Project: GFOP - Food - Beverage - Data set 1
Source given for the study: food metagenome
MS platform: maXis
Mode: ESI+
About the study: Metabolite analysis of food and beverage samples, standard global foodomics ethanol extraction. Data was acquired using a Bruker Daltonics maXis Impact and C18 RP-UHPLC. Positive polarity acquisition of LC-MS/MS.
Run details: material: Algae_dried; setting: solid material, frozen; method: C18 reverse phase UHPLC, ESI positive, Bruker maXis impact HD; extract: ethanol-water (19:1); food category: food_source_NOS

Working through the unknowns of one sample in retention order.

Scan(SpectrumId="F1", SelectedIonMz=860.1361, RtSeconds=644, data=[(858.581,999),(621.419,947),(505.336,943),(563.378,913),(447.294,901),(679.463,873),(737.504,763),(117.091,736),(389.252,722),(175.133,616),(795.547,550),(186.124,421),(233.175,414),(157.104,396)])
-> By mass alone: 117.091 C6H13O2+. Formula: undetermined. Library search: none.

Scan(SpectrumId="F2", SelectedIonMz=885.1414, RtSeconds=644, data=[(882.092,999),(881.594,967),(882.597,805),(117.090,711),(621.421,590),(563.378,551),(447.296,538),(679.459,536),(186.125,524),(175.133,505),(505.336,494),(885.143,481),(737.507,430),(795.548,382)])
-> Formula: undetermined. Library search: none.

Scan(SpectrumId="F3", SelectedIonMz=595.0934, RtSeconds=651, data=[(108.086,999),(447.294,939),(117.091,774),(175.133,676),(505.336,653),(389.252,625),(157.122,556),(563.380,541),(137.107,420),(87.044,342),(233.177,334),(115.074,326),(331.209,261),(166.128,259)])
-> By mass alone: 137.107 C8H13N2+, 87.044 C4H7O2+. Formula: undetermined. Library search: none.

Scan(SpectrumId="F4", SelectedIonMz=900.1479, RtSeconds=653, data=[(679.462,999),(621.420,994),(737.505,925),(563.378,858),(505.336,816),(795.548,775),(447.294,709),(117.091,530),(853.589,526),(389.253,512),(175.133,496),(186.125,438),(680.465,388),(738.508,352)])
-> By mass alone: 117.091 C6H13O2+. Formula: undetermined. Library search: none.

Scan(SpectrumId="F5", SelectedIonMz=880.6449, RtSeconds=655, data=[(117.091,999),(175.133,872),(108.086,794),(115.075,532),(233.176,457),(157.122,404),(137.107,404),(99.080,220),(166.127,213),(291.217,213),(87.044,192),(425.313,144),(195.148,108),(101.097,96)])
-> By mass alone: 137.107 C8H13N2+, 117.091 C6H13O2+, 101.097 C6H13O+, 87.044 C4H7O2+. Formula: undetermined. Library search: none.

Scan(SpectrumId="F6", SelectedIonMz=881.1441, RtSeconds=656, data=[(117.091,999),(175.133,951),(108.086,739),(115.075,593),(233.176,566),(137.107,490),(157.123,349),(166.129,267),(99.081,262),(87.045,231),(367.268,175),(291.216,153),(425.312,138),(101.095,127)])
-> By mass alone: 157.123 C9H17O2+, 137.107 C8H13N2+, 117.091 C6H13O2+, 99.081 C6H11O+, 87.045 C4H7O2+. Formula: undetermined. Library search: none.

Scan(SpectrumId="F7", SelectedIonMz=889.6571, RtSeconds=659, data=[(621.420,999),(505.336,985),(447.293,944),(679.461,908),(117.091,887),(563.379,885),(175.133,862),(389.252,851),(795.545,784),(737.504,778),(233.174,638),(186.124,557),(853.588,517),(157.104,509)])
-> By mass alone: 117.091 C6H13O2+. Formula: undetermined. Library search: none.

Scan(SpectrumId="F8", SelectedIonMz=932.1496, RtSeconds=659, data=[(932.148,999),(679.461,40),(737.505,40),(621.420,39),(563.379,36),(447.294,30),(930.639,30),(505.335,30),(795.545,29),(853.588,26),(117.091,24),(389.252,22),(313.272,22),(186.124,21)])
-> Formula: undetermined. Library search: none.

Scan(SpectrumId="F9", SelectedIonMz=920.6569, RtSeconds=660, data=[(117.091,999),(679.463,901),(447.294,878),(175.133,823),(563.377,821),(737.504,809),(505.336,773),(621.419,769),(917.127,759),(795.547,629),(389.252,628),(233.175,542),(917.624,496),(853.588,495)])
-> By mass alone: 117.091 C6H13O2+. Formula: undetermined. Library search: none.

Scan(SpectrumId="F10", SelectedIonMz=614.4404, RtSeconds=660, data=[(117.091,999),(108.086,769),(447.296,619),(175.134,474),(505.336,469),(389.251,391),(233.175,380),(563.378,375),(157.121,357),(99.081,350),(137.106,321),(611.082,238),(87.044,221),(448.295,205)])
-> By mass alone: 99.081 C6H11O+, 87.044 C4H7O2+. Formula: undetermined. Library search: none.

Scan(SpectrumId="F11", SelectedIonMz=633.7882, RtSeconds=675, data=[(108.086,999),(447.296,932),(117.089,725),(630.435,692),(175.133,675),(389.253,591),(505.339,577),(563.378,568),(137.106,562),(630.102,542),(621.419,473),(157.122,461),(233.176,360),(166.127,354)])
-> Formula: undetermined. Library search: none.

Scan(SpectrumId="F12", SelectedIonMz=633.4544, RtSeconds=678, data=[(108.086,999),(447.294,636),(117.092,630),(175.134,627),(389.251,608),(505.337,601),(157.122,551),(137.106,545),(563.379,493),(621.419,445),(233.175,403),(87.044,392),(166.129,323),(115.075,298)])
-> By mass alone: 117.092 C6H13O2+, 115.075 C6H11O2+, 87.044 C4H7O2+. Formula: undetermined. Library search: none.

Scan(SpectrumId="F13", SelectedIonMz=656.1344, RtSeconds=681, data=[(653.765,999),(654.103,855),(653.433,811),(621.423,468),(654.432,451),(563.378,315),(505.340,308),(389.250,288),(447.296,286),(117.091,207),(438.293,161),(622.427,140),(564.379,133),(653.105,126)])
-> Formula: undetermined. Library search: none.

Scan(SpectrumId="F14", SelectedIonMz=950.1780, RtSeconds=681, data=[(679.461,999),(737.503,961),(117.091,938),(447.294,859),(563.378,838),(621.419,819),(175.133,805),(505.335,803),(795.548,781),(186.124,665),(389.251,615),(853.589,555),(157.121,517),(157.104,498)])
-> By mass alone: 117.091 C6H13O2+. Formula: undetermined. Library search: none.

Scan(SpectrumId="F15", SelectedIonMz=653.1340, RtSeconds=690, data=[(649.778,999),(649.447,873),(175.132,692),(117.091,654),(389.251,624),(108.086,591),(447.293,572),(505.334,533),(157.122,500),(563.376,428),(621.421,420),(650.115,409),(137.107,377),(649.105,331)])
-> By mass alone: 137.107 C8H13N2+. Formula: undetermined. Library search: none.

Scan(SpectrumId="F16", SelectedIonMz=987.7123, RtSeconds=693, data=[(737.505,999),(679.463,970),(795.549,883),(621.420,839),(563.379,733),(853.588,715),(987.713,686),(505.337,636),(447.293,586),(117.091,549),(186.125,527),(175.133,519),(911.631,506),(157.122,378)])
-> Formula: undetermined. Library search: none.

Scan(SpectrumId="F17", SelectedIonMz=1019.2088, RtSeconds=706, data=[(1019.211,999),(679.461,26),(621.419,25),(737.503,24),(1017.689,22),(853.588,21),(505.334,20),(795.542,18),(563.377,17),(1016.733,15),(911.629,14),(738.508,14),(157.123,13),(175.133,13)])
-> By mass alone: 157.123 C9H17O2+. Formula: undetermined. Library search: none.

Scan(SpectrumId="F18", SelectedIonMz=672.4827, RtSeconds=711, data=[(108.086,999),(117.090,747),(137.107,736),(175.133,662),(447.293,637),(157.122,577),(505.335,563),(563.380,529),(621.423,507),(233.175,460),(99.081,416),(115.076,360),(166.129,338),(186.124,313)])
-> By mass alone: 137.107 C8H13N2+, 115.076 C6H11O2+, 99.081 C6H11O+. Formula: undetermined. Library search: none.

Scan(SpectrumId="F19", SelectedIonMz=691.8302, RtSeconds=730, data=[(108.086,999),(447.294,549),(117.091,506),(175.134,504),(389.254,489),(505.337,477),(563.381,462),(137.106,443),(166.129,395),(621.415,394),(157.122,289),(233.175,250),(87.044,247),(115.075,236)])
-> By mass alone: 87.044 C4H7O2+. Formula: undetermined. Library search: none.

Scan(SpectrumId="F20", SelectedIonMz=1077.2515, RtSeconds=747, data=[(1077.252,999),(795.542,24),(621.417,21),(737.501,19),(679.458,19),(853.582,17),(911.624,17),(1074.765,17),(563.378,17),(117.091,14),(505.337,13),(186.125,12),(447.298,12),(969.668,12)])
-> Formula: undetermined. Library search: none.

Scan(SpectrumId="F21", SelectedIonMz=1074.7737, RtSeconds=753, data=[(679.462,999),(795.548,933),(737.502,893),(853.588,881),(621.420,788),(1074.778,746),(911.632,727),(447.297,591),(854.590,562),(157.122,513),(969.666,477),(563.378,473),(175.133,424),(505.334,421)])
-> By mass alone: 157.122 C9H17O2+. Formula: undetermined. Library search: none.

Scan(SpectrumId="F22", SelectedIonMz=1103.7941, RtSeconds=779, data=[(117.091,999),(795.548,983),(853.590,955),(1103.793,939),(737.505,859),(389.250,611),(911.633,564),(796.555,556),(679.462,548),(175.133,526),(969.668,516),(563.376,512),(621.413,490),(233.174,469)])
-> By mass alone: 117.091 C6H13O2+. Formula: undetermined. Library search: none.

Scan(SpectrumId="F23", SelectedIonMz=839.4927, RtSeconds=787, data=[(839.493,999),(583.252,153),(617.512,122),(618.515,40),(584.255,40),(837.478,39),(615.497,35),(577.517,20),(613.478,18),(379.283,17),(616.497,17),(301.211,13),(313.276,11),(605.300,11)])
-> Best ion formula, uncertain: C46H72NaO12+.
Fragment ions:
  583.252: C30H40NaO10+
  839.493: precursor
